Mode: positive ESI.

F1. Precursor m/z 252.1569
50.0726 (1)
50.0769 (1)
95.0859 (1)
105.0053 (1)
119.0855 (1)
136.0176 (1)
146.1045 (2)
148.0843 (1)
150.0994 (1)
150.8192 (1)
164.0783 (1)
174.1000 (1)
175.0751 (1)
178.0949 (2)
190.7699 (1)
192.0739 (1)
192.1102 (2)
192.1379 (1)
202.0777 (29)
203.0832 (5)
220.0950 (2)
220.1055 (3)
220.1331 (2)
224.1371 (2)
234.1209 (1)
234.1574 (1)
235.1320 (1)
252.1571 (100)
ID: Ion formula C12H23NNaO3+; adduct and structure open. This ion alone may not settle the call. Retention 6.9 min.

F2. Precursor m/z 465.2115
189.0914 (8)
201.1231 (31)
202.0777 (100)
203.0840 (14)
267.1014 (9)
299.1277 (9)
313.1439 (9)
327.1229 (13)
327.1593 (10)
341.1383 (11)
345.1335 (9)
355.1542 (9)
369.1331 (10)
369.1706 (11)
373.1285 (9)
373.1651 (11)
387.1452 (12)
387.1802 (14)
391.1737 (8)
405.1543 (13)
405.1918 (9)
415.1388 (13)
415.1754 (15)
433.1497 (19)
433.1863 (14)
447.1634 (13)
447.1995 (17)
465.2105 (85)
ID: Mass differences fit CH4O to 433.1863. Tentative composition C24H33O9+. This scan alone may not settle the call. (p = 0.79). Retention 6.9 min.

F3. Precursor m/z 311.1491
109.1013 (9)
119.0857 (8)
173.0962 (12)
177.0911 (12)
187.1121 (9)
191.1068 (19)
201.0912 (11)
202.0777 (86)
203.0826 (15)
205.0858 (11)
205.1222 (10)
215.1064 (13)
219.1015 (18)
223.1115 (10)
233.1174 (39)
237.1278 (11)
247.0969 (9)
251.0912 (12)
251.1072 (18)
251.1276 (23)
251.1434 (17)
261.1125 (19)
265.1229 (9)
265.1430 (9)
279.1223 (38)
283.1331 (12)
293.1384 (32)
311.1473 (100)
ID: Mass differences fit H2O to 293.1384, CH4O to 279.1223, CH2O2 to 265.1430, C2H4O2 to 251.1276. Ion formula C16H23O6+; adduct and structure open. (p = 0.95). Retention 6.9 min.

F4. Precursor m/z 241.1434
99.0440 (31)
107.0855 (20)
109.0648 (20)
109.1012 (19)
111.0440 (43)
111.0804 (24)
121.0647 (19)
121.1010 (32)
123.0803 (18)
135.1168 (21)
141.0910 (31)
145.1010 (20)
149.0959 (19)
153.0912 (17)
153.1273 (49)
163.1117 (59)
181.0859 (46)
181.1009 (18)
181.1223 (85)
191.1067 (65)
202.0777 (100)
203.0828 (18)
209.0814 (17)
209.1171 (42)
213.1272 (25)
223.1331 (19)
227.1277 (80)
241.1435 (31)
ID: Mass differences fit H2O to 223.1331, CH4O to 209.1171, C2H4O2 to 181.1223, C5H8O4 to 109.1012. Likely formula C13H20O4 ([M+H]+, ion C13H21O4+). (p = 0.85). Retention 7.0 min.

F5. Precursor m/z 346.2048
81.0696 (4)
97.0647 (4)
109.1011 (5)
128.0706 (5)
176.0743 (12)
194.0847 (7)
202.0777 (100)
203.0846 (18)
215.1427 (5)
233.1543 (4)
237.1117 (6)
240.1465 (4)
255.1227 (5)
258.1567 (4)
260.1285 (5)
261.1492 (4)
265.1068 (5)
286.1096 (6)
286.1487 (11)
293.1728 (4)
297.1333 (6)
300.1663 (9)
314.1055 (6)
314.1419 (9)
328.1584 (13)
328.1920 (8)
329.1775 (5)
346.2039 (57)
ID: Tentative composition C17H32NO4S+. This scan alone may not settle the call. Retention 7.0 min.

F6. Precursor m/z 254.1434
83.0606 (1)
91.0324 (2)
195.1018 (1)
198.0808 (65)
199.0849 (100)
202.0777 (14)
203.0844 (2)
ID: Mass differences fit C4H8 to 198.0808. Tentatively Irgarol, CSc1nc(NC2CC2)nc(NC(C)(C)C)n1 (C11H19N5S, [M+H]+). Much of the strong signal is not assigned to this ion. Retention 7.0 min.

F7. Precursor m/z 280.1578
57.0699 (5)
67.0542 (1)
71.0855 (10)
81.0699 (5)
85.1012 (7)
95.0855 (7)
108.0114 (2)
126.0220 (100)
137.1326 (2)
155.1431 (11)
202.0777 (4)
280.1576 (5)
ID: Likely formula C12H25NO4S ([M+H]+, ion C12H26NO4S+). Class: Fatty Acyls. (p = 0.98). Retention 7.0 min.
Possible structures for C12H25NO4S [M+H]+ (probability): Tau-C10:0, CCCCCCCCCC(=O)NCCS(=O)(=O)O: 0.30 | none of these: 0.70

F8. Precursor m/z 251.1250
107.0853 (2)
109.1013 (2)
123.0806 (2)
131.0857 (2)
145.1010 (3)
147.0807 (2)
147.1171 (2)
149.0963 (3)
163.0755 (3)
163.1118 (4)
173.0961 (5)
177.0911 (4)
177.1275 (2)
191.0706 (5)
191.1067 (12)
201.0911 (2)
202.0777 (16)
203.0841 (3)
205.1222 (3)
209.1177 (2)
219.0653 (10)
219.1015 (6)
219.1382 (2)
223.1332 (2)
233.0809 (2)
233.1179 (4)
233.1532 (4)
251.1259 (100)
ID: Tentative composition C12H20NaO4+. This ion alone may not settle the call. Retention 7.0 min.

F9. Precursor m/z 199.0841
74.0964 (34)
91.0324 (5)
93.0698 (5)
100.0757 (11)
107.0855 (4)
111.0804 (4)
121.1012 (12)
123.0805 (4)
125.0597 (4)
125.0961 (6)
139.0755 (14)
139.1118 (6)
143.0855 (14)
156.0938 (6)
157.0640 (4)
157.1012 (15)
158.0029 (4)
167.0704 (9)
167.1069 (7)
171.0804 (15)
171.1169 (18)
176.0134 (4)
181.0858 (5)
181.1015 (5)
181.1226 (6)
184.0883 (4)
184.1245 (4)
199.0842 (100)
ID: By mass alone: 139.0755 C8H11O2+, 100.0757 C5H10NO+, 74.0964 C4H12N+. Retention 7.0 min.

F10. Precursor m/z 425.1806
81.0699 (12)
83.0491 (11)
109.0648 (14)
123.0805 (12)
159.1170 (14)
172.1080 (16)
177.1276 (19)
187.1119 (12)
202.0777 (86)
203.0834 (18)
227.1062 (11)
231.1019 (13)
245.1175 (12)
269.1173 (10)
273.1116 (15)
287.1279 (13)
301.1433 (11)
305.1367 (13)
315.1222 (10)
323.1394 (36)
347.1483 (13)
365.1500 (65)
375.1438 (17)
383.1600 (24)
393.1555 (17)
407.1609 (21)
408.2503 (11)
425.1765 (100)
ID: Mass differences fit CH4O to 393.1555, C6H12O6 to 245.1175. Likely formula C21H28O9 ([M+H]+, ion C21H29O9+). (p = 0.73). Retention 7.1 min.

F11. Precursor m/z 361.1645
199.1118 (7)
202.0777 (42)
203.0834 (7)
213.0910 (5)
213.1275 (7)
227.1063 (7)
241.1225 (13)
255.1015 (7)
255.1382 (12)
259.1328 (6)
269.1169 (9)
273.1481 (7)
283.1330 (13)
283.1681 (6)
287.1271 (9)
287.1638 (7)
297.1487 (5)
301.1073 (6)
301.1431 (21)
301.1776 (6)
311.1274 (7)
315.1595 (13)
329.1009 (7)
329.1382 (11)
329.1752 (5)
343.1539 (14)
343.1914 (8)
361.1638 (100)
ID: Mass differences fit H2O to 343.1539, CH4O to 329.1382, CH2O2 to 315.1595, C2H4O2 to 301.1431. Ion formula C20H25O6+; adduct and structure open. May be an in-source fragment. (p = 1.00). Retention 7.1 min.

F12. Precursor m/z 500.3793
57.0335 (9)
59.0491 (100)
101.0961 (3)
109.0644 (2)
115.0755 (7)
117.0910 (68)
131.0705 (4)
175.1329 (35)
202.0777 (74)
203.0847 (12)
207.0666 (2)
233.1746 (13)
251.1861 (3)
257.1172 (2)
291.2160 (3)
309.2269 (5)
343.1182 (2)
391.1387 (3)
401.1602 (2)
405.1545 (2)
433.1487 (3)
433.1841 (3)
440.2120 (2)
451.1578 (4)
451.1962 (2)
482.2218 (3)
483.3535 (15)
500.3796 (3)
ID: Mass differences fit NH3 to 483.3535. Tentatively PPG (8), CC(O)COC(C)COC(C)COC(C)COC(C)COC(C)COC(C)COC(C)CO (C24H50O9, [M+NH4]+). Class: Organooxygen compounds. (p = 0.67). Retention 7.1 min.
Possible structures for C24H50O9 [M+NH4]+ (probability): PPG (8), CC(O)COC(C)COC(C)COC(C)COC(C)COC(C)COC(C)COC(C)CO: 0.67 | CC(O)COC(C)COC(C)COC(C)COCC(C)OCC(C)OCC(C)OCC(C)O: 0.06 | none of these: 0.27

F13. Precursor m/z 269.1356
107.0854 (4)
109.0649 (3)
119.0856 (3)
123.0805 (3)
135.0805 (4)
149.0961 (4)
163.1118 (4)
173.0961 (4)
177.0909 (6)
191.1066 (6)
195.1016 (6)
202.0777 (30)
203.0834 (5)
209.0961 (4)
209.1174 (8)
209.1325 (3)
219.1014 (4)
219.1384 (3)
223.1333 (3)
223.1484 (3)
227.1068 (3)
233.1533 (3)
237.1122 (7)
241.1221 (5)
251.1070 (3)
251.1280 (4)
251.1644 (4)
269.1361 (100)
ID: Tentative composition C12H22NaO5+. This ion alone may not settle the call. Retention 7.1 min.

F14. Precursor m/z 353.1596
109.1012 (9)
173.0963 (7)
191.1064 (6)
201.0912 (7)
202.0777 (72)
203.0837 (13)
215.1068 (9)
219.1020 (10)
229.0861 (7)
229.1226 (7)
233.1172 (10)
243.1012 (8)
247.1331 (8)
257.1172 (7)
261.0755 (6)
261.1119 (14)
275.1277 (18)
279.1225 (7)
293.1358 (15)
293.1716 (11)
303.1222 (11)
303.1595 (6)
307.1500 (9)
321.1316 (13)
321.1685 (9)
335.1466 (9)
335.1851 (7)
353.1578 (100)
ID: Likely formula C18H24O7 ([M+H]+, ion C18H25O7+). (p = 0.89). Retention 7.1 min.

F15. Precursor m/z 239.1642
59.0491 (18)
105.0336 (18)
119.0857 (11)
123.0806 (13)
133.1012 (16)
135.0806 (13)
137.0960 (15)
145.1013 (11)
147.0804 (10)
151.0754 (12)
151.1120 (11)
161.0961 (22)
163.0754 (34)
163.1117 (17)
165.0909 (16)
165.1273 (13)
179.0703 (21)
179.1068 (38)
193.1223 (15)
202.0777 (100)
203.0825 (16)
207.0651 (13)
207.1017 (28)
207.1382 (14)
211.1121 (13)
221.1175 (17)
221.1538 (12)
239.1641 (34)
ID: Mass differences fit H2O to 221.1538, CH4O to 207.1382, C2H6O to 193.1223. Likely formula C14H22O3 ([M+H]+, ion C14H23O3+). (p = 0.93). Retention 7.1 min.

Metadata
Listed for the study as a whole: Synechococcus, environmental samples
Mass spectrometer: Orbitrap Exploris 480
Preparation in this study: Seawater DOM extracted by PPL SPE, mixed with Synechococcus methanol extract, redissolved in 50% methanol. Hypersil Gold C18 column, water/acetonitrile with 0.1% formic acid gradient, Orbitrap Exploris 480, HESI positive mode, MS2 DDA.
Run details: method: Pos mode, MS2, Orbitrap Exploris 480, C18; material: DOM extract with medium algal extract (15 ug)
Data set: DOM Interlab Ring Trial LCMS - Lab 26
